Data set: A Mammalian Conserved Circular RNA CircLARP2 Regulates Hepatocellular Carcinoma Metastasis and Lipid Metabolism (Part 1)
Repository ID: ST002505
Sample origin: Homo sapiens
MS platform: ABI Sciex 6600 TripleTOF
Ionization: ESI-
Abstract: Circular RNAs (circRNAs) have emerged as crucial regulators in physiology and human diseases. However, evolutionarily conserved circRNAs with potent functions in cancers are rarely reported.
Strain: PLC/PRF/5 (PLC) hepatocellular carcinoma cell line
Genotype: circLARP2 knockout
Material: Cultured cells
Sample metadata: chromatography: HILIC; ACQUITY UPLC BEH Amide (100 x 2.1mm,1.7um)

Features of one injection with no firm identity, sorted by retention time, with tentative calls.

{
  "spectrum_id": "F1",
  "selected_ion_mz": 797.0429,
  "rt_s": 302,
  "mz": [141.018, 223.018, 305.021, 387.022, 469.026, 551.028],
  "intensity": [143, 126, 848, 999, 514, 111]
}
Likely salt cluster ion: C20H30O20Na9-. (p = 0.83)

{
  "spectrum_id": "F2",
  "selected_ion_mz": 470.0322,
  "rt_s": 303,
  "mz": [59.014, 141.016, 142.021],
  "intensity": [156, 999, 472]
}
Likely magnesium adduct ion: MgC18H15O12Na-. (p = 0.59)

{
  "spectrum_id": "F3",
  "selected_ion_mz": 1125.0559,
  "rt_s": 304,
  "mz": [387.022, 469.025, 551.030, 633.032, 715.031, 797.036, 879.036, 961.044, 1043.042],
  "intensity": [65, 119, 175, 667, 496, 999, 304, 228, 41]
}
Likely salt cluster ion: C28H42O28Na13-. (p = 0.58)

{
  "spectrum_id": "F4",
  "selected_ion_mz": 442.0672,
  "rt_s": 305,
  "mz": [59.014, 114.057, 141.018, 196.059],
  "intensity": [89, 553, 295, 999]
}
Fragments with one fitting formula: 114.057 C5H8NO2-, 59.014 C2H3O2-. Formula candidates: C21H17NO8P- 0.08.

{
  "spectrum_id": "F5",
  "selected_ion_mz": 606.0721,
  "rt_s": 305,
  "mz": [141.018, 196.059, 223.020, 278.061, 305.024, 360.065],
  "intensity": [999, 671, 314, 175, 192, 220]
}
Formula candidates: C25H20NO17- 0.13.

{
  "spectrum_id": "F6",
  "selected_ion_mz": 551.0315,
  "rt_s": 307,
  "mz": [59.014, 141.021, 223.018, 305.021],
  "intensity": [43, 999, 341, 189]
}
Likely salt cluster ion: C14H21O14Na6-. (p = 0.94)

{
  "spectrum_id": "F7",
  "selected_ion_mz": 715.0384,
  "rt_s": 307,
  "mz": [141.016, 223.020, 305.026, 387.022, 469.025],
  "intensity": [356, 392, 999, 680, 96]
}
Likely salt cluster ion: C18H27O18Na8-. (p = 0.83)

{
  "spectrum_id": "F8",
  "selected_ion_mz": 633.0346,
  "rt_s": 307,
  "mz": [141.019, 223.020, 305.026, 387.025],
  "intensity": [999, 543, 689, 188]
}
Likely salt cluster ion: C16H24O16Na7-. (p = 0.91)

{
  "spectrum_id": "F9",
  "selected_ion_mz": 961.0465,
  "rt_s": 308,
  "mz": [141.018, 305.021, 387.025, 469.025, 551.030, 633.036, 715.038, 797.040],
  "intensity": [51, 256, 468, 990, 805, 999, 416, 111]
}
Likely salt cluster ion: C24H36O24Na11-. (p = 0.71)

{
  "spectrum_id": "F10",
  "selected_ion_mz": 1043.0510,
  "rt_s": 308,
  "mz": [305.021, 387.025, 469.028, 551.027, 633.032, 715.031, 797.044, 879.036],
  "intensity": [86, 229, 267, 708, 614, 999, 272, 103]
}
Likely salt cluster ion: C26H39O26Na12-. (p = 0.84)

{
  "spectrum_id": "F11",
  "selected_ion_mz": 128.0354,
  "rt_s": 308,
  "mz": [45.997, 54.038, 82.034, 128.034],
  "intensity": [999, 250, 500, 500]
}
The ion is C5H6NO3-. Much of the strong signal is not assigned to this ion.

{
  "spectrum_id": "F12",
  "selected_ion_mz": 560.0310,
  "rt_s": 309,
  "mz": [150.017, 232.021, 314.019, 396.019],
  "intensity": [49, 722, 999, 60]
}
Formula candidates: C16H19NO19P- 0.10.

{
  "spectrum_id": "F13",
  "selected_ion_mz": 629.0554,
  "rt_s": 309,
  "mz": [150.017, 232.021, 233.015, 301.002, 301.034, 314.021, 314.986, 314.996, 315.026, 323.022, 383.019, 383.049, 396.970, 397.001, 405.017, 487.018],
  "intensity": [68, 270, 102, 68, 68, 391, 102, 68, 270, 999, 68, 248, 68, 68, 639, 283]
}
Tentatively O=c1ccn(C2OC(COP(=O)(O)OP(=O)(O)OCC3OC(n4ccc(=O)[nH]c4=O)C(O)C3O)C(O)C2O)c(=O)[nH]1 (C18H24N4O17P2, [M-H]-). A better scan would help confirm this. (p = 0.61).
Ranked candidates for C18H24N4O17P2 [M-H]-: O=c1ccn(C2OC(COP(=O)(O)OP(=O)(O)OCC3OC(n4ccc(=O)[nH]c4=O)C(O)C3O)C(O)C2O)c(=O)[nH]1, p=0.61; other, p=0.39

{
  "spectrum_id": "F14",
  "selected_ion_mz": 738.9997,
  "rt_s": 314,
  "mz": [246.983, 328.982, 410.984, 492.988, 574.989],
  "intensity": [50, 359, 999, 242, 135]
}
Likely salt cluster ion: C14H23N2O21Na8-. (p = 0.92)

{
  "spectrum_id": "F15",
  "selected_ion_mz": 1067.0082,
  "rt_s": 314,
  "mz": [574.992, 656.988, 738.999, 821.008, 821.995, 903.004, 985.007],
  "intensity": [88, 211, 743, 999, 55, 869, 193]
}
Likely salt cluster ion: C24H39O28Na11K-. (p = 0.70)

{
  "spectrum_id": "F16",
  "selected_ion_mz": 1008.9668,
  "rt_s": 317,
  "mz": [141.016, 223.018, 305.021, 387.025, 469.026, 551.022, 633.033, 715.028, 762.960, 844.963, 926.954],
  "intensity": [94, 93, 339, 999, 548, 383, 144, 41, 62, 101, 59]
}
Likely salt cluster ion: C22H36O26PNa8K2-. A better scan would help confirm this. (p = 0.88)

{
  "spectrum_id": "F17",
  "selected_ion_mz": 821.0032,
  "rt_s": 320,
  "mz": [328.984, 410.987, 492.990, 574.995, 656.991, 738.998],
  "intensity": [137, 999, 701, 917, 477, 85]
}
Likely salt cluster ion: C19H31O19ClNa8K-. (p = 0.64)

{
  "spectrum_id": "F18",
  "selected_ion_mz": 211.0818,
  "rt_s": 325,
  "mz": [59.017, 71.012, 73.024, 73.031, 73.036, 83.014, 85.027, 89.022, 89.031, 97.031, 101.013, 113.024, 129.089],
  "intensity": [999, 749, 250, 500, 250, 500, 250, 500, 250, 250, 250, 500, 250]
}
The ion is C7H15O7-. Much of the strong signal is not assigned to this ion.

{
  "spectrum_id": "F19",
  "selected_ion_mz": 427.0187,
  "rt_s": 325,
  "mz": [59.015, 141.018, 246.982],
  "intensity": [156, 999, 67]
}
Likely salt cluster ion: C10H16O11Na5-. (p = 0.88)

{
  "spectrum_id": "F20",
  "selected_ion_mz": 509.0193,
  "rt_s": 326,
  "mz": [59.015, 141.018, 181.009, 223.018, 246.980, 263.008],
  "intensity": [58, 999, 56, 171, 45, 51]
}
Likely salt cluster ion: C12H19O13Na6-. (p = 0.65)

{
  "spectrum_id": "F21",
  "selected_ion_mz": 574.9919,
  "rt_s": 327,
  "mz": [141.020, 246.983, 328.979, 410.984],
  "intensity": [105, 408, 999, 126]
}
Likely inorganic or metal-containing ion. (p = 0.80)

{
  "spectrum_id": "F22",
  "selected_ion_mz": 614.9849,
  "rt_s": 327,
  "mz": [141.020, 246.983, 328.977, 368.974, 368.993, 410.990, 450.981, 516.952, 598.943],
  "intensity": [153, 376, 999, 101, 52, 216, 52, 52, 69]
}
Likely inorganic or metal-containing ion. (p = 0.80)
